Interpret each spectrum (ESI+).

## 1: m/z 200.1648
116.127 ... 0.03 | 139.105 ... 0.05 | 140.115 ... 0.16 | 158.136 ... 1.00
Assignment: Ion formula probably C11H22NO2+. Some main peaks are unassigned, so the spectrum may be mixed. Elutes at 1730 s.

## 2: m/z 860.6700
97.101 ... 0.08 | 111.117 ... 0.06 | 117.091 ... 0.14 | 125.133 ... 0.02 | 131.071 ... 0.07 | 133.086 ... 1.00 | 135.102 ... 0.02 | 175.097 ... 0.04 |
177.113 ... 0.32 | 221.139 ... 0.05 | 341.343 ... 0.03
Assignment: [M+NH4]+ of C44H90O14; a weak lead is CCCCCCCCCCCCCCCCCCOCCOCCOCCOCCOCCOCCOCCOCCOCCOCCOCCOCCOCCO or something close to it. Likely class: Organooxygen compounds. Elutes at 683 s.
Ranked candidates for C44H90O14 [M+NH4]+: CCCCCCCCCCCCCCCCCCOCCOCCOCCOCCOCCOCCOCCOCCOCCOCCOCCOCCOCCO, p=0.54 | not listed, p=0.46
Peaks: m/z 221.139 C10H21O5+ | m/z 177.113 C8H17O4+ | m/z 175.097 C8H15O4+ | m/z 133.086 C6H13O3+ | m/z 131.071 C6H11O3+ | m/z 117.091 C6H13O2+ | m/z 111.117 C8H15+ | m/z 97.101 C7H13+

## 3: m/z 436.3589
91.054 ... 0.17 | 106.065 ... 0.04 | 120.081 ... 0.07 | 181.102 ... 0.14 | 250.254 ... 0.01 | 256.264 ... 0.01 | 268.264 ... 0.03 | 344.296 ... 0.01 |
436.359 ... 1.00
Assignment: [M+H]+ of C30H45NO; a weak lead is N,N-dibenzylhexadecanamide, CCCCCCCCCCCCCCCC(=O)N(Cc1ccccc1)Cc1ccccc1 or something close to it. Elutes at 956 s.
Ranked candidates for C30H45NO [M+H]+: N,N-dibenzylhexadecanamide, CCCCCCCCCCCCCCCC(=O)N(Cc1ccccc1)Cc1ccccc1, p=0.67 | not listed, p=0.33
Peaks: m/z 436.359 precursor | m/z 344.296 C23H38NO+ (C7H8 lost) | m/z 268.264 C17H34NO+ (C13H12 lost) | m/z 250.254 C17H32N+ (C13H14O lost) | m/z 181.102 C14H13+ | m/z 120.081 C8H10N+ | m/z 106.065 C7H8N+ | m/z 91.054 C7H7+

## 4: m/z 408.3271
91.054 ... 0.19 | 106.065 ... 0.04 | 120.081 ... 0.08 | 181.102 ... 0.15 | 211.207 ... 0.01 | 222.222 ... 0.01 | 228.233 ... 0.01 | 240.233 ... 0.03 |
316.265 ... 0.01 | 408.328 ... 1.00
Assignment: [M+H]+ of C28H41NO; a weak lead is N,N-dibenzyltetradecanamide, CCCCCCCCCCCCCC(=O)N(Cc1ccccc1)Cc1ccccc1 or something close to it. Likely class: Benzene and substituted derivatives. Elutes at 798 s.
Ranked candidates for C28H41NO [M+H]+: N,N-dibenzyltetradecanamide, CCCCCCCCCCCCCC(=O)N(Cc1ccccc1)Cc1ccccc1, p=0.64 | not listed, p=0.36
Peaks: m/z 408.328 precursor | m/z 316.265 C21H34NO+ (C7H8 lost) | m/z 240.233 C15H30NO+ (C13H12 lost) | m/z 222.222 C15H28N+ (C13H14O lost) | m/z 181.102 C14H13+ | m/z 120.081 C8H10N+ | m/z 106.065 C7H8N+ | m/z 91.054 C7H7+

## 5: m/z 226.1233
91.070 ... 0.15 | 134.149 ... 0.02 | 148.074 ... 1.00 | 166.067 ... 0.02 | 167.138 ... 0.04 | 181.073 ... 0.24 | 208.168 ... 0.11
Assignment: Composition C15H16NO+; not identified further. This scan alone may not settle the call. Some main peaks are unassigned, so the spectrum may be mixed. Elutes at 227 s.

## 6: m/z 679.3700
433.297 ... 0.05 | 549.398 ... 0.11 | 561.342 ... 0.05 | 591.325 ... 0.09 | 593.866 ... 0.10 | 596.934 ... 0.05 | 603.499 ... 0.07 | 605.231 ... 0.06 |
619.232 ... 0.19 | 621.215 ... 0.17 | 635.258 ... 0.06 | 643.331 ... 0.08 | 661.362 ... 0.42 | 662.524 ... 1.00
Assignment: Ion formula probably C36H55O12+. Elutes at 719 s.

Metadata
Organism or sample type: Homo sapiens
Instrument: LTQ Velos ETD
Clinical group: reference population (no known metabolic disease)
Material: cerebrospinal fluid
Method: lipidomics LC-MS/MS positive mode
Study: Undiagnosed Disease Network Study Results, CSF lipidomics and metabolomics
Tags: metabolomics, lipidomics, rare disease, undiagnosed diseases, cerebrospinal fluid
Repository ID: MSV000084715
